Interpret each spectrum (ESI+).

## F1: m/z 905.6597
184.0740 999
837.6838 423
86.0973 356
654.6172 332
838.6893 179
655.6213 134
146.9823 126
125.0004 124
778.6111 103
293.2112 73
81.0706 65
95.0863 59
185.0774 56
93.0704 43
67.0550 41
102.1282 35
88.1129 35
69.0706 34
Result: Fragments with one fitting formula: 95.0863 C7H11+, 86.0973 C5H12N+, 81.0706 C6H9+. No confident formula. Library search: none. RT 14.6 min.

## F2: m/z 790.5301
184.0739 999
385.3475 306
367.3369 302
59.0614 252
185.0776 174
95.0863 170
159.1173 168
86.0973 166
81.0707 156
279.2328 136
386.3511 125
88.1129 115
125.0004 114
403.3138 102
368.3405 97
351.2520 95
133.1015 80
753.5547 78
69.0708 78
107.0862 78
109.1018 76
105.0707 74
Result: Ion formula probably C41H77NO11P+. A better scan would help confirm this. Confidence 0.62. RT 14.6 min.
Ranked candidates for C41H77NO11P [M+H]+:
0.05 CCCCCCCCCCCCCCC(=O)OCC(COP(=O)(O)OCC[N+](C)(C)C)OC(=O)CC=CCC1C(O)CC(O)C1C=CC(O)CCCCC
0.05 CCCCCCCCCCCCCCC(=O)OC(COC(=O)CC=CCC1C(O)CC(O)C1C=CC(O)CCCCC)COP(=O)(O)OCC[N+](C)(C)C
0.03 CCCCCCCCCCCCCCCC(=O)OCC(COP(=O)(O)OCC[N+](C)(C)C)OC(=O)CCCCCCCC(C=CC=O)OC1CCCCO1
0.87 none of these
Assigned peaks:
69.0708: C5H9+
81.0707: C6H9+
86.0973: C5H12N+
88.1129: C5H14N+
95.0863: C7H11+
105.0707: C8H9+
107.0862: C8H11+
109.1018: C8H13+
125.0004: C2H6O4P+
133.1015: C10H13+
159.1173: C12H15+
184.0739: C5H15NO4P+
279.2328: C18H31O2+
367.3369: C27H43+
385.3475: C27H45O+

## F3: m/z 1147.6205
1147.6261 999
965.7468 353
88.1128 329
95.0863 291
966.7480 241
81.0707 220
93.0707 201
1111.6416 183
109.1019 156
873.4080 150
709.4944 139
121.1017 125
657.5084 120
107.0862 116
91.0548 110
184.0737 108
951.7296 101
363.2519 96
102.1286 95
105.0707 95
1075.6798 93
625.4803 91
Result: Fragments with one fitting formula: 121.1017 C9H13+, 109.1019 C8H13+, 107.0862 C8H11+, 105.0707 C8H9+, 102.1286 C6H16N+, 95.0863 C7H11+, 93.0707 C7H9+, 91.0548 C7H7+, 88.1128 C5H14N+, 81.0707 C6H9+. Often a marker: 91.0548 (benzyl or tropylium); isomers are possible. No confident formula. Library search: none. RT 14.6 min.

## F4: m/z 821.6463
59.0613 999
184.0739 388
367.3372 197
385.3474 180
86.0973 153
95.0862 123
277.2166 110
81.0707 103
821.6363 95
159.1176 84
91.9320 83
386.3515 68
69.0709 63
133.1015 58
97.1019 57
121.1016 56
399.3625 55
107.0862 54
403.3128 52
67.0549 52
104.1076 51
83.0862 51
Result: Fragments with one fitting formula: 159.1176 C12H15+, 133.1015 C10H13+, 121.1016 C9H13+, 107.0862 C8H11+, 104.1076 C5H14NO+, 97.1019 C7H13+, 95.0862 C7H11+, 86.0973 C5H12N+, 83.0862 C6H11+, 81.0707 C6H9+, 69.0709 C5H9+, 67.0549 C5H7+, 59.0613 C2H7N2+. No confident formula. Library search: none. RT 14.7 min.

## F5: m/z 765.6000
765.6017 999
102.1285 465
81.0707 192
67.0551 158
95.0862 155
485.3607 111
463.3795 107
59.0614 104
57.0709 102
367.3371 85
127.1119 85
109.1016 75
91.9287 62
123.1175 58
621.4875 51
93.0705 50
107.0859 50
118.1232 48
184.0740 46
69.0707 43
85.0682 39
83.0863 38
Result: Ion formula probably C47H82NaO6+. Confidence 0.52. RT 14.7 min.
Assigned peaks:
57.0709: C4H9+
67.0551: C5H7+
69.0707: C5H9+
81.0707: C6H9+
83.0863: C6H11+
93.0705: C7H9+
95.0862: C7H11+
107.0859: C8H11+
109.1016: C8H13+
123.1175: C9H15+
127.1119: C8H15O+
485.3607: C29H50NaO4+
621.4875: C39H66NaO4+
765.6017: precursor

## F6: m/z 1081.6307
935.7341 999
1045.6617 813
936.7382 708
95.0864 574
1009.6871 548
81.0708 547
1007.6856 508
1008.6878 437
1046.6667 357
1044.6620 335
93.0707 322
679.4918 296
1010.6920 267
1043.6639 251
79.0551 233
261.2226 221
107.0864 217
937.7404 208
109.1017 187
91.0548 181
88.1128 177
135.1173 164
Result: Mass differences fit HCl to 1045.6617. Fragments with one fitting formula: 135.1173 C10H15+, 109.1017 C8H13+, 107.0864 C8H11+, 95.0864 C7H11+, 93.0707 C7H9+, 91.0548 C7H7+, 88.1128 C5H14N+, 81.0708 C6H9+, 79.0551 C6H7+. Often a marker: 91.0548 (benzyl or tropylium); isomers are possible. No confident formula. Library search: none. RT 14.7 min.

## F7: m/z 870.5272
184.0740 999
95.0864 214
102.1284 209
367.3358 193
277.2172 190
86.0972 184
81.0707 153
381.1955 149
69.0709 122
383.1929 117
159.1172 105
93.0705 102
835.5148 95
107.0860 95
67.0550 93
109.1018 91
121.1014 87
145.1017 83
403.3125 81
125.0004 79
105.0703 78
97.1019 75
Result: Fragments with one fitting formula: 159.1172 C12H15+, 145.1017 C11H13+, 121.1014 C9H13+, 109.1018 C8H13+, 107.0860 C8H11+, 105.0703 C8H9+, 102.1284 C6H16N+, 97.1019 C7H13+, 95.0864 C7H11+, 93.0705 C7H9+, 86.0972 C5H12N+, 81.0707 C6H9+, 69.0709 C5H9+, 67.0550 C5H7+. No confident formula. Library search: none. RT 14.7 min.

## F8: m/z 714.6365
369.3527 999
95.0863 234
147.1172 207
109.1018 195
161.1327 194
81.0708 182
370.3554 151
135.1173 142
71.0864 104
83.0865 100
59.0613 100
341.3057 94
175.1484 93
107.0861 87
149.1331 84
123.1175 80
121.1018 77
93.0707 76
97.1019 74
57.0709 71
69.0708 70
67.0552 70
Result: Ion formula probably C46H84NO4+. Confidence 0.76. RT 14.7 min.
Assigned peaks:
57.0709: C4H9+
67.0552: C5H7+
69.0708: C5H9+
71.0864: C5H11+
81.0708: C6H9+
83.0865: C6H11+
93.0707: C7H9+
95.0863: C7H11+
97.1019: C7H13+
107.0861: C8H11+
109.1018: C8H13+
121.1018: C9H13+
123.1175: C9H15+
135.1173: C10H15+
147.1172: C11H15+
149.1331: C11H17+
161.1327: C12H17+
175.1484: C13H19+
341.3057: C21H41O3+
369.3527: C27H45+

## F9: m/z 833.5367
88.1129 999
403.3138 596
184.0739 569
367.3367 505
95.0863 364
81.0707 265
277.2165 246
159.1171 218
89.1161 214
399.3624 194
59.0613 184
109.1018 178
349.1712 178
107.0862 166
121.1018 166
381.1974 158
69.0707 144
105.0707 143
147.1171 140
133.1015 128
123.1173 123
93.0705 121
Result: Fragments with one fitting formula: 147.1171 C11H15+, 133.1015 C10H13+, 123.1173 C9H15+, 121.1018 C9H13+, 109.1018 C8H13+, 107.0862 C8H11+, 105.0707 C8H9+, 95.0863 C7H11+, 93.0705 C7H9+, 88.1129 C5H14N+, 81.0707 C6H9+, 69.0707 C5H9+, 59.0613 C2H7N2+. No confident formula. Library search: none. RT 14.7 min.

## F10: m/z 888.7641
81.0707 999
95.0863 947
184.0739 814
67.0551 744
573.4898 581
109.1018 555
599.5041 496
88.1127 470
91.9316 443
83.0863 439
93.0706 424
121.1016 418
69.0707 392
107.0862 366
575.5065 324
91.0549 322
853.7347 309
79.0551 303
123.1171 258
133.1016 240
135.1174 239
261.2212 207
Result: Mass differences fit H2O + NH3 to 853.7347. Fragments with one fitting formula: 135.1174 C10H15+, 133.1016 C10H13+, 123.1171 C9H15+, 121.1016 C9H13+, 109.1018 C8H13+, 107.0862 C8H11+, 95.0863 C7H11+, 93.0706 C7H9+, 91.0549 C7H7+, 88.1127 C5H14N+, 83.0863 C6H11+, 81.0707 C6H9+, 79.0551 C6H7+, 69.0707 C5H9+, 67.0551 C5H7+. Often a marker: 91.0549 (benzyl or tropylium); isomers are possible. No confident formula. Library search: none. RT 14.7 min.

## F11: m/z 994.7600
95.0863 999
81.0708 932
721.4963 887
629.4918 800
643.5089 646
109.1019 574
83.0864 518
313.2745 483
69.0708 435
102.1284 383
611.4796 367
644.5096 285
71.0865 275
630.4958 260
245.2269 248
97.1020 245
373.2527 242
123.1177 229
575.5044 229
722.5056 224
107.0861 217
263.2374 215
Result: Fragments with one fitting formula: 123.1177 C9H15+, 109.1019 C8H13+, 107.0861 C8H11+, 102.1284 C6H16N+, 97.1020 C7H13+, 95.0863 C7H11+, 83.0864 C6H11+, 81.0708 C6H9+, 71.0865 C5H11+, 69.0708 C5H9+. No confident formula. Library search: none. RT 14.7 min.

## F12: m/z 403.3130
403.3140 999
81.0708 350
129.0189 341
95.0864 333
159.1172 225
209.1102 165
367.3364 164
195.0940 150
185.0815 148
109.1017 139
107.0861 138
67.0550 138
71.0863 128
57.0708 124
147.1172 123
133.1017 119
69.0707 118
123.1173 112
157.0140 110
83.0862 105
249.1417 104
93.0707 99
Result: Mass differences fit HCl to 367.3364. Fragments with one fitting formula: 159.1172 C12H15+, 147.1172 C11H15+, 133.1017 C10H13+, 123.1173 C9H15+, 109.1017 C8H13+, 107.0861 C8H11+, 95.0864 C7H11+, 93.0707 C7H9+, 83.0862 C6H11+, 81.0708 C6H9+, 71.0863 C5H11+, 69.0707 C5H9+, 67.0550 C5H7+, 57.0708 C4H9+. No confident formula. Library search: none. RT 14.7 min.

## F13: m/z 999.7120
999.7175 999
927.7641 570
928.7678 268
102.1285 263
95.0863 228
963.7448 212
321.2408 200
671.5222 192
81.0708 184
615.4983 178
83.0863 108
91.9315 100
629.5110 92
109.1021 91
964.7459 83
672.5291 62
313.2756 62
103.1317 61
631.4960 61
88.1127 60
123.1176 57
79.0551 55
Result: Mass differences fit HCl to 963.7448. Fragments with one fitting formula: 123.1176 C9H15+, 109.1021 C8H13+, 102.1285 C6H16N+, 95.0863 C7H11+, 88.1127 C5H14N+, 83.0863 C6H11+, 81.0708 C6H9+, 79.0551 C6H7+. No confident formula. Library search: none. RT 14.7 min.

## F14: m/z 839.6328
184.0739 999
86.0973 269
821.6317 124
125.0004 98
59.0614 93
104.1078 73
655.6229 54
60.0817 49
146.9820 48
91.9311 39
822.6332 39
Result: Fragments with one fitting formula: 104.1078 C5H14NO+, 86.0973 C5H12N+, 59.0614 C2H7N2+. No confident formula. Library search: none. RT 14.8 min.

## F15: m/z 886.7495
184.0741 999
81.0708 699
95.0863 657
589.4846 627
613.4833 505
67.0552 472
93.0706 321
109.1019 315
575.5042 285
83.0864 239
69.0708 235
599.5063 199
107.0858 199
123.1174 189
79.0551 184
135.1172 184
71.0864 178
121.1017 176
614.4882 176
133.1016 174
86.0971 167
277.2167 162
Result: Fragments with one fitting formula: 135.1172 C10H15+, 133.1016 C10H13+, 123.1174 C9H15+, 121.1017 C9H13+, 109.1019 C8H13+, 107.0858 C8H11+, 95.0863 C7H11+, 93.0706 C7H9+, 86.0971 C5H12N+, 83.0864 C6H11+, 81.0708 C6H9+, 79.0551 C6H7+, 71.0864 C5H11+, 69.0708 C5H9+, 67.0552 C5H7+. No confident formula. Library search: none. RT 14.8 min.

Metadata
Species: Homo sapiens
Instrument: Q-Exactive
Preparation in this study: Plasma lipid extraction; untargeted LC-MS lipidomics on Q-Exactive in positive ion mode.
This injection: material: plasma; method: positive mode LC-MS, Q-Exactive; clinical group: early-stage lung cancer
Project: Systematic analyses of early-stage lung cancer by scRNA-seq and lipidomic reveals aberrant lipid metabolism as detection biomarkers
